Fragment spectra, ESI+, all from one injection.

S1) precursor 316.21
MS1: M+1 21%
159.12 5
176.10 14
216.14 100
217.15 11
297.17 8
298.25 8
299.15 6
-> Tentative composition C16H30NO5+. This spectrum alone may not be enough to confirm it. It comes off at 18.3 min. Collision energy 35.

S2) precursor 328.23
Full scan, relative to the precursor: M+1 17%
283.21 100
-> Tentative composition C14H34NO7+. This spectrum alone may not be enough to confirm it. It comes off at 18.1 min. Collision energy 35.

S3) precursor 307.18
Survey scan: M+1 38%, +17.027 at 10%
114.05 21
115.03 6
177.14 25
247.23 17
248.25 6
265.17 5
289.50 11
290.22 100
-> Tentative composition C15H23N4O3+. This spectrum alone may not be enough to confirm it. It comes off at 18.7 min. Collision energy 35.

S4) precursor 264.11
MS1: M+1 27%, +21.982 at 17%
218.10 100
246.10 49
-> Tentative composition C10H18NO7+. This spectrum alone may not be enough to confirm it. Confidence 0.67. It comes off at 18.1 min. Collision energy 35.

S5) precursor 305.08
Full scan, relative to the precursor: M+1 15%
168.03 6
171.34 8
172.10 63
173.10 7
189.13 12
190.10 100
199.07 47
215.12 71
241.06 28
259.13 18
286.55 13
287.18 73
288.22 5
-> Tentative composition C14H13N2O6+. This spectrum alone may not be enough to confirm it. It comes off at 18.8 min. Collision energy 35.

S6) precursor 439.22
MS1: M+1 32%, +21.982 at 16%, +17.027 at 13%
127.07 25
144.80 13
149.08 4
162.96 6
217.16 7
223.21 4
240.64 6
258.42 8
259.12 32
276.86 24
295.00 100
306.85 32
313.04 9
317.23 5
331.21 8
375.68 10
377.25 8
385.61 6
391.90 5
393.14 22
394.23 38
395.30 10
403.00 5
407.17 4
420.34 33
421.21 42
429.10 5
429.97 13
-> Tentative composition C20H31N4O7+. This spectrum alone may not be enough to confirm it. It comes off at 19.2 min. Collision energy 35.

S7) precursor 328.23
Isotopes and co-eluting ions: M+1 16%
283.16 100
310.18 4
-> Tentative composition C14H34NO7+. This spectrum alone may not be enough to confirm it. It comes off at 18.1 min. Collision energy 35.

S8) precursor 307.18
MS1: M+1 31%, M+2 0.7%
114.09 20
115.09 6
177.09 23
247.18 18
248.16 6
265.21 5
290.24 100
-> Tentative composition C15H23N4O3+. This spectrum alone may not be enough to confirm it. It comes off at 18.7 min. Collision energy 35.

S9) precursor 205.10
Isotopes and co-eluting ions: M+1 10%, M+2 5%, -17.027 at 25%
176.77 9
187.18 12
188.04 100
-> Tentative composition C11H13N2O2+. This spectrum alone may not be enough to confirm it. It comes off at 18.2 min. Collision energy 35.

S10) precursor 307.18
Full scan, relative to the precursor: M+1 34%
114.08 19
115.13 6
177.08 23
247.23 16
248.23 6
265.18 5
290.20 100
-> Tentative composition C15H23N4O3+. This spectrum alone may not be enough to confirm it. It comes off at 18.6 min. Collision energy 35.

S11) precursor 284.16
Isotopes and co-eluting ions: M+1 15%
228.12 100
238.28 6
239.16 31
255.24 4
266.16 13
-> Tentative composition C13H22N3O4+. This spectrum alone may not be enough to confirm it. Confidence 0.64. It comes off at 17.2 min. Collision energy 35.

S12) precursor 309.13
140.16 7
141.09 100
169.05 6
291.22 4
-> Tentative composition C16H21O6+. This spectrum alone may not be enough to confirm it. Confidence 0.53. It comes off at 17.2 min. Collision energy 35.

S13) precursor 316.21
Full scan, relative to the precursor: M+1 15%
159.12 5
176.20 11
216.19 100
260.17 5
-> Tentative composition C16H30NO5+. This spectrum alone may not be enough to confirm it. It comes off at 18.2 min. Collision energy 35.

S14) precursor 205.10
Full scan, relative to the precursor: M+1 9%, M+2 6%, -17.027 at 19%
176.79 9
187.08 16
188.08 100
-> Tentative composition C11H13N2O2+. This spectrum alone may not be enough to confirm it. It comes off at 18.2 min. Collision energy 35.

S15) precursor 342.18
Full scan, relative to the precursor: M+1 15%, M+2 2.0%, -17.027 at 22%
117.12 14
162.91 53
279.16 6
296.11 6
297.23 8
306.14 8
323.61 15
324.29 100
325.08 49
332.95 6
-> Tentative composition C13H28NO9+. This spectrum alone may not be enough to confirm it. It comes off at 17.1 min. Collision energy 35.

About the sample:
Listed for the study as a whole: Medicago truncatula, blank sample
Mass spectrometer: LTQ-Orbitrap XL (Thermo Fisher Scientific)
Run details: treatment: 13C-labeled; organism: Medicago truncatula; cultivar: Jemalong A17; tissue: shoot
Data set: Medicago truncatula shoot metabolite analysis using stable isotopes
